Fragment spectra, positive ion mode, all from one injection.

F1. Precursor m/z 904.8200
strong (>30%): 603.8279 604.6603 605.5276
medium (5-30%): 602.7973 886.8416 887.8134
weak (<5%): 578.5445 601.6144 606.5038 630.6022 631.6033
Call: Tentative composition C57H108NO6+. The selected precursor is its M+2 isotope peak. Retention 27.9 min.

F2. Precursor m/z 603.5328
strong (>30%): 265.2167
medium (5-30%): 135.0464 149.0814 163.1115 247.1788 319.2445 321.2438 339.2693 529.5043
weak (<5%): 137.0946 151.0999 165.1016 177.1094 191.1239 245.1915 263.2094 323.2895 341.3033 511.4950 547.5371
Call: Ion C39H71O4+, likely [M+H-H2O]+ of C39H72O5; structure open. Class: Glycerolipids. A better scan would help confirm this. Confidence 0.90. Retention 28.0 min.
Fragment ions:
- m/z 149.0814 C6H13O4+
- m/z 163.1115 C11H15O+
- m/z 265.2167 C17H29O2+
- m/z 321.2438 C20H33O3+

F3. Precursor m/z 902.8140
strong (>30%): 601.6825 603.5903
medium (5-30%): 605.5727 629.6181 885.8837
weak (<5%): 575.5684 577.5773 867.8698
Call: The ion is C57H108NO6+. Retention 28.0 min.

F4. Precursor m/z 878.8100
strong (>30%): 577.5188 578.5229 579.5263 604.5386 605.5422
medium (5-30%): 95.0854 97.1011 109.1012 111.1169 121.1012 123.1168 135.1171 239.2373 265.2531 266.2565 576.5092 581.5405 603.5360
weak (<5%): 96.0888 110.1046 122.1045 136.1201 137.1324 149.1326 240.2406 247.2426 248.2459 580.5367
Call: Tentative composition C55H106NO6+. The selected precursor is its M+2 isotope peak. Retention 28.0 min.

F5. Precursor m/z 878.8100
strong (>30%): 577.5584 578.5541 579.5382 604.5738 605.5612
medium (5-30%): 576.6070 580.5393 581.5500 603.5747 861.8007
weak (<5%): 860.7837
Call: Tentative composition C55H106NO6+. The selected precursor is its M+2 isotope peak. Confidence 0.62. Retention 28.0 min.

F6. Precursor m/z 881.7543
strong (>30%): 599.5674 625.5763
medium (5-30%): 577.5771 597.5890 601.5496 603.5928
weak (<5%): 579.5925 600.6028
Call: Tentative composition C55H102NaO6+. This ion alone may not settle the call. Retention 28.0 min.

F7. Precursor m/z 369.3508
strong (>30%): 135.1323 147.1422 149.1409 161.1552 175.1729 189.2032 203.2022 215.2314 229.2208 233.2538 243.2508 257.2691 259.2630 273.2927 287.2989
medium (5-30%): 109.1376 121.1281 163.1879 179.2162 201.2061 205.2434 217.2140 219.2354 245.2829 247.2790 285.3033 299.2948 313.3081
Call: The ion is C27H45+. A better scan would help confirm this. Some main peaks are unassigned, so the spectrum may be mixed. Retention 28.1 min.

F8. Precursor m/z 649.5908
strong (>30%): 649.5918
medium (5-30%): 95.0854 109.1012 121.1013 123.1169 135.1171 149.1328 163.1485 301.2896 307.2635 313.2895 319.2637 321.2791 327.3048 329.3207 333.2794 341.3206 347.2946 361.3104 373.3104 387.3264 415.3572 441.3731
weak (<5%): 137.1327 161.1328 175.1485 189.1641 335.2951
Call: Tentatively the lipid CE 18:2 (C45H76O2, [M+H]+). Confidence 0.51. Retention 28.2 min.
Fragment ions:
- m/z 95.0854 C7H11+
- m/z 109.1012 C8H13+
- m/z 121.1013 C9H13+
- m/z 123.1169 C9H15+
- m/z 135.1171 C10H15+
- m/z 137.1327 C10H17+
- m/z 149.1328 C11H17+
- m/z 161.1328 C12H17+
- m/z 163.1485 C12H19+
- m/z 175.1485 C13H19+
- m/z 189.1641 C14H21+
- m/z 301.2896 C22H37+
- m/z 307.2635 C20H35O2+
- m/z 313.2895 C23H37+
- m/z 319.2637 C21H35O2+
- m/z 321.2791 C21H37O2+
- m/z 327.3048 C24H39+
- m/z 329.3207 C24H41+
- m/z 333.2794 C22H37O2+
- m/z 335.2951 C22H39O2+
- m/z 341.3206 C25H41+
- m/z 347.2946 C23H39O2+
- m/z 361.3104 C24H41O2+
- m/z 373.3104 C25H41O2+
- m/z 387.3264 C26H43O2+
- m/z 415.3572 C28H47O2+
- m/z 441.3731 C30H49O2+
- m/z 649.5918 C45H77O2+ precursor

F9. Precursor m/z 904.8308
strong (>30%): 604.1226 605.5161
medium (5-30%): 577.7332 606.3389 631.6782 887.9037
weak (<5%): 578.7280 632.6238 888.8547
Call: Ion C57H110NO6+, likely [M+NH4]+ of C57H106O6; structure open. Confidence 0.81. Retention 28.3 min.
Fragment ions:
- m/z 605.5161 C38H69O5+
- m/z 631.6782 C44H87O+

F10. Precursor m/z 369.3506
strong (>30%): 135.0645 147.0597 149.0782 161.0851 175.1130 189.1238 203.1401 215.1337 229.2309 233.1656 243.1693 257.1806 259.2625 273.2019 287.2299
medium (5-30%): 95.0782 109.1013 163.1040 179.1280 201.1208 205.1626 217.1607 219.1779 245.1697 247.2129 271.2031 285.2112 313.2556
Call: The ion is C27H45+. A better scan would help confirm this. Some main peaks are unassigned, so the spectrum may be mixed. Retention 28.5 min.

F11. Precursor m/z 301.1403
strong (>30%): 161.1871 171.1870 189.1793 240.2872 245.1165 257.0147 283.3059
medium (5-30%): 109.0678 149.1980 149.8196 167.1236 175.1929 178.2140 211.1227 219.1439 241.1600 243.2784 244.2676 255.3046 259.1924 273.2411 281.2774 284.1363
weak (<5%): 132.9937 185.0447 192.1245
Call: Tentative composition C16H22NaO4+. Retention 28.5 min.

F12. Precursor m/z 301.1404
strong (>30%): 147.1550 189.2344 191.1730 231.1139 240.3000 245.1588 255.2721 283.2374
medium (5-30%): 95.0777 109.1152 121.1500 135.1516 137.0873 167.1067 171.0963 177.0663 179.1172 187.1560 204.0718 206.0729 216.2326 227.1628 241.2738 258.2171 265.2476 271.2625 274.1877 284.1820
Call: Tentative composition C16H22NaO4+. A better scan would help confirm this. Some main peaks are unassigned, so the spectrum may be mixed. Retention 28.6 min.

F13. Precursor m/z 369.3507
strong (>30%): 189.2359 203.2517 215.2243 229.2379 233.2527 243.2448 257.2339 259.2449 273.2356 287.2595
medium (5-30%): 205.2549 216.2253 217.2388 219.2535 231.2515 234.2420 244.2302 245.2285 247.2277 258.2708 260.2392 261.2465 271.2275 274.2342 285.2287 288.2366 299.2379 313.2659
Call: The ion is C27H45+. A better scan would help confirm this. Some main peaks are unassigned, so the spectrum may be mixed. Retention 28.7 min.

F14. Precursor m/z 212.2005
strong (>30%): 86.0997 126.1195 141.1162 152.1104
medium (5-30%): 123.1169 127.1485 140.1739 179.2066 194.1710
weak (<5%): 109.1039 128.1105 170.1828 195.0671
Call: Tentative composition C13H26NO+. Some main peaks are unassigned, so the spectrum may be mixed. Retention 28.7 min.

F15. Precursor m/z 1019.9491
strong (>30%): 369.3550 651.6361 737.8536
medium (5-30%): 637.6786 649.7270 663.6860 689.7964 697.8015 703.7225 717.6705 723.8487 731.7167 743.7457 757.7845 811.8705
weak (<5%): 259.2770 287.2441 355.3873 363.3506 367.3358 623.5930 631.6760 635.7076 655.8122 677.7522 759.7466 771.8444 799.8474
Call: Tentative composition C72H123O2+. A better scan would help confirm this. Retention 28.8 min.

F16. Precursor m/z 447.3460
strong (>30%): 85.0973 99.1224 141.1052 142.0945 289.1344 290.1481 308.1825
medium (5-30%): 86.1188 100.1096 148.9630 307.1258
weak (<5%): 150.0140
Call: Tentative composition C28H47O4+. A better scan would help confirm this. Some main peaks are unassigned, so the spectrum may be mixed. Retention 28.9 min.

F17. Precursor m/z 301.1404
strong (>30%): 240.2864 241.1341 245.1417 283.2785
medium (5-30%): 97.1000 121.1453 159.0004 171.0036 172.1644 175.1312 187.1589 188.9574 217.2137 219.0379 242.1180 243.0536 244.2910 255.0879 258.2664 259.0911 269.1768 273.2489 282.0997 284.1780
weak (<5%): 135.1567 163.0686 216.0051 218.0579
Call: Tentative composition C16H22NaO4+. A better scan would help confirm this. Retention 29.1 min.

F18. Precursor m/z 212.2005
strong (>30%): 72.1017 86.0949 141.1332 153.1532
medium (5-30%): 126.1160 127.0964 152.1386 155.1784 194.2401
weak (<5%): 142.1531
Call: Tentative composition C13H26NO+. Some main peaks are unassigned, so the spectrum may be mixed. Retention 29.2 min.

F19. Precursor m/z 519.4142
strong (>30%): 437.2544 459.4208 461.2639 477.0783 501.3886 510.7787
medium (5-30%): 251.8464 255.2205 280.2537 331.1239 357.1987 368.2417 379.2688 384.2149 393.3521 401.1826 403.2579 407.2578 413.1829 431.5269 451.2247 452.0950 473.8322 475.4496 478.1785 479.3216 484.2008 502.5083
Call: Tentative composition C31H55N2O4+. This ion alone may not settle the call. Some main peaks are unassigned, so the spectrum may be mixed. Retention 29.2 min.

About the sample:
Organism or sample type: Homo sapiens
MS platform: LTQ Velos ETD
Method: LC-MS/MS lipidomics, positive mode
Clinical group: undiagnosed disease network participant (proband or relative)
Material: blood plasma
Project: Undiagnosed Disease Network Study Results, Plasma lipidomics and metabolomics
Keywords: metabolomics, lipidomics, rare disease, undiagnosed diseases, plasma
